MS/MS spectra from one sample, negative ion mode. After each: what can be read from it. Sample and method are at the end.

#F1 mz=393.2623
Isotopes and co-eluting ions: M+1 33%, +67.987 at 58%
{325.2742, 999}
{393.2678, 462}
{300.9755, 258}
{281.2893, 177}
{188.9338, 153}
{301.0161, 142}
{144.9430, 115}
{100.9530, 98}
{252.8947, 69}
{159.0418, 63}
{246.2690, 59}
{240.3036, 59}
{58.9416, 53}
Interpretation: Ion formula probably C21H38NaO5-. This ion alone may not settle the call. RT = 615 s CE 40.

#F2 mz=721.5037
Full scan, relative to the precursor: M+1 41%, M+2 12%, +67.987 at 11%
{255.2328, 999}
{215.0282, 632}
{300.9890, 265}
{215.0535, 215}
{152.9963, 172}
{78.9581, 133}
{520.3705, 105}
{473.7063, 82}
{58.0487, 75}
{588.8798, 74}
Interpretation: Ion formula probably C38H74O10P-. RT = 610 s CE 40.

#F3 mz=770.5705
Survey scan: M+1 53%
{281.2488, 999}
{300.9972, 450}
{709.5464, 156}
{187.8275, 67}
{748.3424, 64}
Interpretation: Ion formula probably C43H81NO8P-. RT = 612 s CE 40.

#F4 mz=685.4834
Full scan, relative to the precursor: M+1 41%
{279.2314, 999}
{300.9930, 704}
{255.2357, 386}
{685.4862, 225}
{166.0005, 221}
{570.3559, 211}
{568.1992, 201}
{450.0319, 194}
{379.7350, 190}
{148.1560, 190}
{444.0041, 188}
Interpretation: [M-H]- of C38H71O8P; probably CCCCCC=CCC=CCCCCCCCC(=O)OC(COC(=O)CCCCCCCCCCCCCCC)COP(=O)(O)OC or a near isomer. RT = 607 s CE 40.

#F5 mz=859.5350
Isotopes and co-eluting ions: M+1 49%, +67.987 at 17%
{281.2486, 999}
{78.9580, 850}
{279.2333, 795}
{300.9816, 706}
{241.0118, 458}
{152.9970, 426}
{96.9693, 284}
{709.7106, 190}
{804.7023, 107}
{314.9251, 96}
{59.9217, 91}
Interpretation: Ion formula C45H80O13P-; adduct and structure open. RT = 615 s CE 40.

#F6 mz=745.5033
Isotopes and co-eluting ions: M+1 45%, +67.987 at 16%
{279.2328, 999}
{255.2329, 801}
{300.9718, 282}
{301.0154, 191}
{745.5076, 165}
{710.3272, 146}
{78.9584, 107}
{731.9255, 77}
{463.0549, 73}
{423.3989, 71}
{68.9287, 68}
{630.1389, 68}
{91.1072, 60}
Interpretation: Ion formula C40H74O10P-; adduct and structure open. A better scan would help confirm this. RT = 610 s CE 40.

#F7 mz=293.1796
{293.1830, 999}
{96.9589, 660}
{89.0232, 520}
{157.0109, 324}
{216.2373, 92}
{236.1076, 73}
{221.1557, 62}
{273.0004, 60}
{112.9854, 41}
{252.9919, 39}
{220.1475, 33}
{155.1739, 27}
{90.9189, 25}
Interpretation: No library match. Formula candidates: C14H29O4S- 0.75. Top candidate: [M-H]- of C14H30O4S. If C14H29O4S-: fragment formulas: 221.1557 C11H25O2S-, 96.9589 HO4S-, 89.0232 C3H5O3-. The spectrum may be mixed. RT = 607 s CE 40.

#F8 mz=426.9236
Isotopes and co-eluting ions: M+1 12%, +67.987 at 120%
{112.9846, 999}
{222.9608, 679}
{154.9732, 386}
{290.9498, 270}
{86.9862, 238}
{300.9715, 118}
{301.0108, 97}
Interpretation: Reads as inorganic or metal-containing ion. RT = 611 s CE 40.

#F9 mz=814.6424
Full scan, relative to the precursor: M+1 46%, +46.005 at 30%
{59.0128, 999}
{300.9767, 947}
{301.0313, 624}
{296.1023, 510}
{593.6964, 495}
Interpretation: Ion formula probably C46H88NO10-. RT = 610 s CE 40.

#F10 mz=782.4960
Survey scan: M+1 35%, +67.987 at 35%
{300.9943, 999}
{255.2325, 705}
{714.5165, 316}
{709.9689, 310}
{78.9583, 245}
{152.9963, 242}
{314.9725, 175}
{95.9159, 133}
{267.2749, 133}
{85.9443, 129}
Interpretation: Ion formula probably C40H74NNaO10P-. This ion alone may not settle the call. RT = 615 s CE 40.

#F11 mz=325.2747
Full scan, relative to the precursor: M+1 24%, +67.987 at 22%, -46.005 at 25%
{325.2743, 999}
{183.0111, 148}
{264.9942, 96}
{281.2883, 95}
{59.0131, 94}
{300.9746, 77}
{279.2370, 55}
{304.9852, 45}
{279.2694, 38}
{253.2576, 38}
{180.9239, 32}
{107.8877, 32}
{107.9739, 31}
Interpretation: Ion formula probably C20H37O3-. RT = 612 s CE 40.

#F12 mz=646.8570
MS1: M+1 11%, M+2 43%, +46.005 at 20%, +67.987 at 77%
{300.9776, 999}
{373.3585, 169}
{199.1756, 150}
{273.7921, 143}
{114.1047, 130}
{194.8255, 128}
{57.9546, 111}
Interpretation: Reads as inorganic or metal-containing ion. RT = 606 s CE 40.

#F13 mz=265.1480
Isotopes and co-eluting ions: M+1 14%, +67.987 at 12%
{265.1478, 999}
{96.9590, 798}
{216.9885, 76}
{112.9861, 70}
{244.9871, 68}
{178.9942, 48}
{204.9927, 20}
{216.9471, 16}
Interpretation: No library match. Formula candidates: C12H25O4S- 0.21. RT = 611 s CE 40.

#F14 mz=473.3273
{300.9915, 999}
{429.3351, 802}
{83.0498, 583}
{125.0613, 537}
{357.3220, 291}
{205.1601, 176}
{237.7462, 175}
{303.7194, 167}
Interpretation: Ion formula probably C29H45O5-. The spectrum may be mixed. RT = 608 s CE 40.

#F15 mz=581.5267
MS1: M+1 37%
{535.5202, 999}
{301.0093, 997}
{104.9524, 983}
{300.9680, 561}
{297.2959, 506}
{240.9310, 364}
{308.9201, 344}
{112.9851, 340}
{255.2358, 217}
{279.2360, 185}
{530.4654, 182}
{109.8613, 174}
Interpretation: Ion formula C35H69N2O4-; adduct and structure open. This ion alone may not settle the call. Some main peaks are unassigned, so the spectrum may be mixed. RT = 608 s CE 40.

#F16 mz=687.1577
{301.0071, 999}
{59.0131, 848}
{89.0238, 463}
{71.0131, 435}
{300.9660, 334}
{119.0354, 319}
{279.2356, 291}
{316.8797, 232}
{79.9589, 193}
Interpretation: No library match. No confident formula. The spectrum may be mixed. RT = 609 s CE 40.

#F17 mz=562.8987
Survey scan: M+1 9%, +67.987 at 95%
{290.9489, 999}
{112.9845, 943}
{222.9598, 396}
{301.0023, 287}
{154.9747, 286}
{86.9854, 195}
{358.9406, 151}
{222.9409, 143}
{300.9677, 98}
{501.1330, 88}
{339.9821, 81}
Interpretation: Reads as inorganic or metal-containing ion. RT = 611 s CE 40.

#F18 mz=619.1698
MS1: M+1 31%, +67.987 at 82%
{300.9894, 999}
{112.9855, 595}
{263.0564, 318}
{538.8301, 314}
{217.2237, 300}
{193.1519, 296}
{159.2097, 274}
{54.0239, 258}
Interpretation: Tentatively CCOC(=O)C(N)Cc1ccc(-c2cc(OC(c3ccc(Cl)cc3-n3ccc(C)n3)C(F)(F)F)nc(N)n2)cc1 (C27H26ClF3N6O3, [M+HCOO]-). RT = 609 s CE 40.
Peak formulas, by exact mass: 112.9855 = C2F3O2-

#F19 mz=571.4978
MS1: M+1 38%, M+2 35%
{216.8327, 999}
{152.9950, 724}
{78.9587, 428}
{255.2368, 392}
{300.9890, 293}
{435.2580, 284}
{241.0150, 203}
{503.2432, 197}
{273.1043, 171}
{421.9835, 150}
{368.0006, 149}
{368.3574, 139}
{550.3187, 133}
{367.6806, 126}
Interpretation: Ion formula C34H68ClN2O2-; adduct and structure open. This ion alone may not settle the call. Some main peaks are unassigned, so the spectrum may be mixed. RT = 608 s CE 40.

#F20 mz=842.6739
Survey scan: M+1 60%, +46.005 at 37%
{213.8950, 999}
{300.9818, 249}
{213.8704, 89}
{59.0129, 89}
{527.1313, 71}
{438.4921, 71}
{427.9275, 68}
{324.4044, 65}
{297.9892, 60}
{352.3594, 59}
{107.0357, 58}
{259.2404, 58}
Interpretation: Ion formula probably C48H92NO10-. Some main peaks are unassigned, so the spectrum may be mixed. RT = 611 s CE 40.

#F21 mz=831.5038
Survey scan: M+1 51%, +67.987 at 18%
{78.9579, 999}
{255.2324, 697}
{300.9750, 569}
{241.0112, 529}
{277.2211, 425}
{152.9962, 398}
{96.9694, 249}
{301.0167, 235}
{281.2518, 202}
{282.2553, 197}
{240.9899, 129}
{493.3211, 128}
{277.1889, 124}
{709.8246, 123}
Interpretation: Ion C43H76O13P-, likely [M-H]- of C43H77O13P; structure open. RT = 612 s CE 40.

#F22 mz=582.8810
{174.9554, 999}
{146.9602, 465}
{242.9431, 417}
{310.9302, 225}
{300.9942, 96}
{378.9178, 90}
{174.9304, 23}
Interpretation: Reads as inorganic or metal-containing ion. The spectrum may be mixed. RT = 614 s CE 40.

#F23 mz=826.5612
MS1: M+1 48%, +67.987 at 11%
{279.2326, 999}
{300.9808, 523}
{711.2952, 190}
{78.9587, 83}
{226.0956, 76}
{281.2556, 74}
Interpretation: A weak lead: PC 36:4, C44H80NO8P, [M+HCOO]-. RT = 608 s CE 40.
Peak formulas, by exact mass: 78.9587 = O3P-

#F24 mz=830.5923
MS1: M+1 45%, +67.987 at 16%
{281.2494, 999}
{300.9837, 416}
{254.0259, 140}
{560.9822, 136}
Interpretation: Ion formula C45H85NO10P-; adduct and structure open. RT = 612 s CE 40.

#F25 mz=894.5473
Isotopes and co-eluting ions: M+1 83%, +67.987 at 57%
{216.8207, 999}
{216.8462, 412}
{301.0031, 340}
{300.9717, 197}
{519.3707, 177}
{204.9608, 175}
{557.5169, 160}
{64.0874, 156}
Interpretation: Ion formula probably C48H81NO12P-. A better scan would help confirm this. Some main peaks are unassigned, so the spectrum may be mixed. RT = 614 s CE 40.

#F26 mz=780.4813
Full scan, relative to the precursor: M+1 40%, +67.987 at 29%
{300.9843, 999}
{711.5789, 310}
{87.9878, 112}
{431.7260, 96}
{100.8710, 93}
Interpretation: Ion formula probably C40H72NNaO10P-. This ion alone may not settle the call. RT = 611 s CE 40.

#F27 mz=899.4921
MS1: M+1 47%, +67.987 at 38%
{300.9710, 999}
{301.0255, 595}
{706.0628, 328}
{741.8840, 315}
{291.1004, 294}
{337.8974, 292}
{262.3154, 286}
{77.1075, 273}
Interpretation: Probably PI 34:3, C43H77O13P, as [M-H+HCOONa]-. This ion alone may not settle the call. RT = 612 s CE 40.
Peak formulas, by exact mass: 300.9710 = C8H7NaO9P-; 291.1004 = C19H15O3-

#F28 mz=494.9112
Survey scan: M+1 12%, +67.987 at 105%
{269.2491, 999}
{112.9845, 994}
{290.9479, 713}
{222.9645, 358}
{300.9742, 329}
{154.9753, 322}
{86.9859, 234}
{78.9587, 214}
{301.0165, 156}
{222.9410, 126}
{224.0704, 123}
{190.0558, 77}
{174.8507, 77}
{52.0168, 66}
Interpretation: Reads as inorganic or metal-containing ion. RT = 610 s CE 40.

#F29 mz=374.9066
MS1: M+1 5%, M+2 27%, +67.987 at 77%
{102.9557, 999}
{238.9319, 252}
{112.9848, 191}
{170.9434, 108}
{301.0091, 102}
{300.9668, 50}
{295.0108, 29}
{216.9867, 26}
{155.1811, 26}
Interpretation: Reads as salt cluster ion (C5H5O10ClNa5-). RT = 616 s CE 40.

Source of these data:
Source: Triticum aestivum
Acquired on: Thermo Q Exactive HF-X Orbitrap
Run details: extract: 80% methanol; strain: Zhengmai 7698; material: grain; method: negative polarity, C18; sample source: wheat grains; chromatography: Reversed phase; Thermo Hypersil GOLD C18 (100 x 2.1mm, 1.9um)
Dataset: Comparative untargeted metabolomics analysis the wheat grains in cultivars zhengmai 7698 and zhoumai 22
